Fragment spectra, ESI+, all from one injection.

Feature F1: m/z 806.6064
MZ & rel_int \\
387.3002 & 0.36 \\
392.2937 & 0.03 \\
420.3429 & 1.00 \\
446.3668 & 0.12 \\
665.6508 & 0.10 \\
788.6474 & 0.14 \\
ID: Composition C47H85NO7P+; not identified further. A better scan would help confirm this. Observed at 3224 s.

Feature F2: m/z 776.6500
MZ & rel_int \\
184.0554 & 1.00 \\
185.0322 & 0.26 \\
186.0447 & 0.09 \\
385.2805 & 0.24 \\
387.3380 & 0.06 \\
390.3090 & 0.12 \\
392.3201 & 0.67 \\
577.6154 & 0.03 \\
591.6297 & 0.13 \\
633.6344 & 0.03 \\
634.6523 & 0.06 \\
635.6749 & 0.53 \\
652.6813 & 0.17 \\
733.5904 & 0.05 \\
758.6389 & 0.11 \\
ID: Ion formula probably C44H91NO7P+. A better scan would help confirm this. Observed at 3277 s.

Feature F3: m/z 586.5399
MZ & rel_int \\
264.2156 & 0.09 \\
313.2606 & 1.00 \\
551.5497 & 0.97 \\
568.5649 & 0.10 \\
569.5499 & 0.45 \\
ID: Ion formula probably C35H72NO5+. Some main peaks are unassigned, so the spectrum may be mixed. Observed at 3210 s.

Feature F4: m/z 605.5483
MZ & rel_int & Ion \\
93.0699 & 0.18 & C7H9+ \\
95.0856 & 1.00 & C7H11+ \\
97.1013 & 0.51 & C7H13+ \\
107.0855 & 0.17 & C8H11+ \\
109.1012 & 0.64 & C8H13+ \\
111.0808 & 0.04 &  \\
111.1168 & 0.20 & C8H15+ \\
121.1012 & 0.42 & C9H13+ \\
123.1169 & 0.25 & C9H15+ \\
135.1169 & 0.37 & C10H15+ \\
137.1326 & 0.09 & C10H17+ \\
149.1326 & 0.13 & C11H17+ \\
151.1482 & 0.04 & C11H19+ \\
163.1480 & 0.05 & C12H19+ \\
165.1635 & 0.06 & C12H21+ \\
247.2415 & 0.06 & C18H31+ \\
252.2690 & 0.06 &  \\
253.2720 & 0.04 &  \\
264.2685 & 0.63 &  \\
265.2717 & 0.30 &  \\
266.2852 & 0.03 &  \\
282.2794 & 0.13 &  \\
283.2817 & 0.04 &  \\
364.3573 & 0.09 &  \\
365.3616 & 0.04 &  \\
586.5916 & 0.07 &  \\
587.5941 & 0.06 &  \\
605.5469 & 0.06 & C39H73O4+ precursor \\
ID: C39H73O4+; most likely C39H74O5 as [M+H-H2O]+. No structure assigned. Class: Glycerolipids. A better scan would help confirm this. Observed at 3289 s.

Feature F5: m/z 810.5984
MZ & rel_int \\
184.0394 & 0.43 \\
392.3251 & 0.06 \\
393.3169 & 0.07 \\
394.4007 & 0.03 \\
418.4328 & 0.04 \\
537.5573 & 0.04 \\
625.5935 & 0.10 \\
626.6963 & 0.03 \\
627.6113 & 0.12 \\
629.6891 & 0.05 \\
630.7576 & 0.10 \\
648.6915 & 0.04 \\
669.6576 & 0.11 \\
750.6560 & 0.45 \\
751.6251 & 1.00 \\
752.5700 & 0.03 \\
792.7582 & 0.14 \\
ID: Ion formula probably C46H85NO8P+. Observed at 3300 s.

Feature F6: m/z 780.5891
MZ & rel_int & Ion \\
361.2684 & 0.23 &  \\
389.3195 & 0.17 &  \\
392.3126 & 0.40 &  \\
420.3490 & 1.00 & C26H46NO3+ \\
639.6298 & 0.14 &  \\
721.5452 & 0.05 &  \\
762.6518 & 0.19 &  \\
ID: Ion formula probably C45H83NO7P+. A better scan would help confirm this. Observed at 3264 s.

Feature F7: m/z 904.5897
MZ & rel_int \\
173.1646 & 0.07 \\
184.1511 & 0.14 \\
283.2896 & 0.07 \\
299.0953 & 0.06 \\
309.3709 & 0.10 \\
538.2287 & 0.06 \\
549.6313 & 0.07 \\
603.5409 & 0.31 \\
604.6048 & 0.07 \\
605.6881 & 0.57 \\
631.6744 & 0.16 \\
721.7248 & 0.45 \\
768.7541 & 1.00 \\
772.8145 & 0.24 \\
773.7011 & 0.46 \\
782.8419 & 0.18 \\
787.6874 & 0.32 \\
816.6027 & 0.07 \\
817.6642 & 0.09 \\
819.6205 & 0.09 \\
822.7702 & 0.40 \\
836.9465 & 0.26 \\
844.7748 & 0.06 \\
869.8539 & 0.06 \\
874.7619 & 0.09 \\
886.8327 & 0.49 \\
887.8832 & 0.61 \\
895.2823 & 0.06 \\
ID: Ion formula probably C47H87NO13P+. Some main peaks are unassigned, so the spectrum may be mixed. Observed at 3240 s.

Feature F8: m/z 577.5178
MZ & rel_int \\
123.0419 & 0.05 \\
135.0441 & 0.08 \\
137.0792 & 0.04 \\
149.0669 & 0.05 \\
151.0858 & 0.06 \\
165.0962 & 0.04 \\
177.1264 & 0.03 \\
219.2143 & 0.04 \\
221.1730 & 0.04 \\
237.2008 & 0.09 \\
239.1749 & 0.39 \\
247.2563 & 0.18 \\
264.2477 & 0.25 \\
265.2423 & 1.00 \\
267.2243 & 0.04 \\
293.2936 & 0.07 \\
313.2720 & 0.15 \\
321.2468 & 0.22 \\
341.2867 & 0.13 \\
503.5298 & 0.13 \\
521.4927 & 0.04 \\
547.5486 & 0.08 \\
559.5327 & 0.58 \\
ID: Composition C37H69O4+; not identified further. A better scan would help confirm this. Some main peaks are unassigned, so the spectrum may be mixed. Observed at 3271 s.

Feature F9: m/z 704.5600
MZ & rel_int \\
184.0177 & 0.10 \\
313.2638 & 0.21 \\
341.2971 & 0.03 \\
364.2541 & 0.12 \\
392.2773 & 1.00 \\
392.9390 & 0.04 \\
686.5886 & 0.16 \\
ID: Composition C39H79NO7P+; not identified further. A better scan would help confirm this. Observed at 3205 s.

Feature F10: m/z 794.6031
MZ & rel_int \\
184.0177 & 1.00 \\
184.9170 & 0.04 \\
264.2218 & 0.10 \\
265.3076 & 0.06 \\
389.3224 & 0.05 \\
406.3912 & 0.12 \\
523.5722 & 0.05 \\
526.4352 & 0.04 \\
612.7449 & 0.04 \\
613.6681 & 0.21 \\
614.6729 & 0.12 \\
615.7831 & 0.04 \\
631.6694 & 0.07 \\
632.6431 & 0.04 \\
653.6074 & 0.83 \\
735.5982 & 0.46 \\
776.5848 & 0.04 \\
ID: Ion formula probably C46H85NO7P+. A better scan would help confirm this. Observed at 3283 s.

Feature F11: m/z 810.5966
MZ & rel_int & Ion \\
184.0179 & 0.87 &  \\
537.5187 & 0.05 &  \\
625.5932 & 0.15 & C43H77O2+ \\
626.6677 & 0.06 &  \\
627.5774 & 0.16 &  \\
628.6324 & 0.07 &  \\
629.6555 & 0.33 &  \\
630.6564 & 0.29 & C43H84NO+ \\
631.7513 & 0.04 &  \\
647.6667 & 0.14 &  \\
648.6788 & 0.10 &  \\
669.6310 & 0.34 &  \\
750.6143 & 0.45 &  \\
751.5620 & 1.00 & C44H80O7P+ \\
752.3949 & 0.05 &  \\
792.0595 & 0.05 &  \\
792.7421 & 0.48 &  \\
ID: Tentatively the lipid PC 38:4 (C46H84NO8P, [M+H]+). A better scan would help confirm this. Observed at 3233 s.

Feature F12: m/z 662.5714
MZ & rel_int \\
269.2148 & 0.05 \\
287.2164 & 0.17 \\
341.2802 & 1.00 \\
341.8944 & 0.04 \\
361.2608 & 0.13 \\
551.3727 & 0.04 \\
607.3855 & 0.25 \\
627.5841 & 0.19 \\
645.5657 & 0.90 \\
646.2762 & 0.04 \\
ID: Ion formula probably C41H76NO5+. A better scan would help confirm this. Some main peaks are unassigned, so the spectrum may be mixed. Observed at 3238 s.

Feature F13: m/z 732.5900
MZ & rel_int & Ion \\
184.0452 & 0.62 &  \\
339.2669 & 0.15 &  \\
340.2914 & 0.25 &  \\
341.2965 & 0.15 &  \\
364.3262 & 0.03 &  \\
365.2818 & 0.04 &  \\
392.3123 & 0.54 &  \\
393.3132 & 0.91 &  \\
394.3094 & 0.59 &  \\
591.6053 & 1.00 & C40H79O2+ \\
592.2592 & 0.04 &  \\
714.6231 & 0.28 &  \\
ID: Ion formula probably C41H83NO7P+. A better scan would help confirm this. Observed at 3209 s.

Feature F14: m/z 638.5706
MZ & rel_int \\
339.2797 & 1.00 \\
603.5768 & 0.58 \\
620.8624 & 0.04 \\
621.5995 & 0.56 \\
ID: Ion formula probably C39H76NO5+. A better scan would help confirm this. Some main peaks are unassigned, so the spectrum may be mixed. Observed at 3203 s.

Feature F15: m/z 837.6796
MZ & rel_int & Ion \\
146.9817 & 0.23 & C2H5NaO4P+ \\
184.0732 & 0.27 &  \\
632.6338 & 0.06 &  \\
653.5994 & 0.03 &  \\
654.6152 & 1.00 &  \\
778.6077 & 0.38 & C44H86NNaO6P+ \\
ID: Probably SM 42:1;O2, C47H95N2O6P, as [M+Na]+. Observed at 3285 s.

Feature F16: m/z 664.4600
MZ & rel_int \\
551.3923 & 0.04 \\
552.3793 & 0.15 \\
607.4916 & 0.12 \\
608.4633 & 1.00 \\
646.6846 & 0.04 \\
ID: Ion formula probably C42H64O4P+. The selected precursor is its M+1 isotope peak. Observed at 3259 s.

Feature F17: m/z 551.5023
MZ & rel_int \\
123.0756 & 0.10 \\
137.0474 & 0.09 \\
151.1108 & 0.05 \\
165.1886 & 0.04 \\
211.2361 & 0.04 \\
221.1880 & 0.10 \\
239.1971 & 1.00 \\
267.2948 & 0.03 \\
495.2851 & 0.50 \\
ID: Composition C35H67O4+; not identified further. A better scan would help confirm this. Observed at 3216 s.

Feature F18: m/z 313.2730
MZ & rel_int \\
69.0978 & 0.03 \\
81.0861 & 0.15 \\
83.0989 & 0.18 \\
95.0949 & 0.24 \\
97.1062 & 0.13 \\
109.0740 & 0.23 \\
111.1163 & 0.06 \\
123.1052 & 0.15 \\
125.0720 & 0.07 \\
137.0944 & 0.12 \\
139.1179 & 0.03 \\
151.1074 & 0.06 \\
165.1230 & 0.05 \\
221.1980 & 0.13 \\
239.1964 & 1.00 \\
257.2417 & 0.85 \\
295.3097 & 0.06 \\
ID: Ion formula probably C19H37O3+. A better scan would help confirm this. Some main peaks are unassigned, so the spectrum may be mixed. Observed at 3204 s.

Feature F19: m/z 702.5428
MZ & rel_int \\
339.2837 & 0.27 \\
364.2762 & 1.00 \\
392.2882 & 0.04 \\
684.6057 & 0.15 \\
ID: Ion formula probably C39H77NO7P+. Class: Glycerophospholipids. Observed at 3246 s.

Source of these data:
Organism or sample type: Homo sapiens
Instrument: LTQ Orbitrap Velos
Preparation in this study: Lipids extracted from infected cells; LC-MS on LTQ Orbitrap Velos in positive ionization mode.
Time: 48 h post-infection
Method: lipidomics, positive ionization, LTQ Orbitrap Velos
Dose: MOI 5
Material: cells
Treatment: icSARS-CoV infection
Strain: 2B4
Study: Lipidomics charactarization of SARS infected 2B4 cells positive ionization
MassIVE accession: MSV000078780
